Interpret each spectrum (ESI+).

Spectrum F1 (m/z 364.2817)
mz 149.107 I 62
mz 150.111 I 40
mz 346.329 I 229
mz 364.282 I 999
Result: Ion formula C20H39NNaO3+; adduct and structure open. Another ion of the same compound would help confirm this. RT = 5.5 min

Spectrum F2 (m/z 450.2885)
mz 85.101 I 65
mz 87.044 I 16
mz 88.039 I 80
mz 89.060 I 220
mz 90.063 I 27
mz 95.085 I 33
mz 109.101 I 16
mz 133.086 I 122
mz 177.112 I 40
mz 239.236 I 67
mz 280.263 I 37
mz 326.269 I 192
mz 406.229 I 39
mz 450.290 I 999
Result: Small ions: 133.086 C6H13O3+, 109.101 C8H13+, 95.085 C7H11+, 89.060 C4H9O2+, 88.039 C3H6NO2+, 87.044 C4H7O2+, 85.101 C6H13+. Commonly read as 133.086 (polyethylene glycol unit), 89.060 (polyethylene glycol unit), though other structures fit. Ranked ion formulas (unconfirmed): C22H44NO6S+ 0.40. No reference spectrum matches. RT = 5.0 min

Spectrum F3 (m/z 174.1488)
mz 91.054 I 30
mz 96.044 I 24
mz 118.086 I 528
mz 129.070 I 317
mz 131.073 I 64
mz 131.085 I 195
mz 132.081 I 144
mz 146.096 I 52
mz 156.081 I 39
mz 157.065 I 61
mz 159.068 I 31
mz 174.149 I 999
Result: C9H20NO2+; most likely C9H19NO2 as [M+H]+. No structure assigned. RT = 2.8 min

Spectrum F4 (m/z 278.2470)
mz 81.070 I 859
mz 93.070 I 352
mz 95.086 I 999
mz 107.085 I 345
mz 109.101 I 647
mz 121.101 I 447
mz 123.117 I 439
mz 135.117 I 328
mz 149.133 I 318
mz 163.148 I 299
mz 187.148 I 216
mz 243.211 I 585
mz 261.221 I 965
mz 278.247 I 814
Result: A weak lead: FA 18:3 amide, C18H31NO, [M+H]+. Confidence 0.60. RT = 5.7 min.
Peak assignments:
  81.070 C6H9+ (loss of C12H23NO)
  93.070 C7H9+ (loss of C11H23NO)
  95.086 C7H11+ (loss of C11H21NO)
  107.085 C8H11+ (loss of C10H21NO)
  109.101 C8H13+ (loss of C10H19NO)
  121.101 C9H13+ (loss of C9H19NO)
  123.117 C9H15+ (loss of C9H17NO)
  135.117 C10H15+ (loss of C8H17NO)
  149.133 C11H17+ (loss of C7H15NO)
  163.148 C12H19+ (loss of C6H13NO)
  243.211 C18H27+ (loss of H2O + NH3)
  261.221 C18H29O+ (loss of NH3)
  278.247 C18H32NO+ precursor

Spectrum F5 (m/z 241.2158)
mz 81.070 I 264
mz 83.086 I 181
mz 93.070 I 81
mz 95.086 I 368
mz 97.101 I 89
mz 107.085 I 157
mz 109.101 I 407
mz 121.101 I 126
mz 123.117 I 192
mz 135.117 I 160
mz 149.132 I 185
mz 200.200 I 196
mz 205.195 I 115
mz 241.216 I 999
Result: C15H29O2+; most likely C15H28O2 as [M+H]+. No structure assigned. Confidence 0.89. RT = 5.1 min.
Peak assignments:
  81.070 C6H9+ (loss of C9H20O2)
  83.086 C6H11+ (loss of C9H18O2)
  93.070 C7H9+ (loss of C8H20O2)
  95.086 C7H11+ (loss of C8H18O2)
  97.101 C7H13+ (loss of C8H16O2)
  107.085 C8H11+ (loss of C7H18O2)
  109.101 C8H13+ (loss of C7H16O2)
  121.101 C9H13+ (loss of C6H16O2)
  123.117 C9H15+ (loss of C6H14O2)
  205.195 C15H25+ (loss of 2 H2O)
  241.216 C15H29O2+ precursor

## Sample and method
Species: Homo sapiens
Mass spectrometer: Q Exactive
Preparation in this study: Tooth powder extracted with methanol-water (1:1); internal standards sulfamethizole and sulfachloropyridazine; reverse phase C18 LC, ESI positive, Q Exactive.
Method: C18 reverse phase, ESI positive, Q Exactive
Material: tooth powder
Extract: methanol-water (1:1)
Clinical group: no disease reported
Title: phase2 1000 teeth
Tags: Teeth, Stains
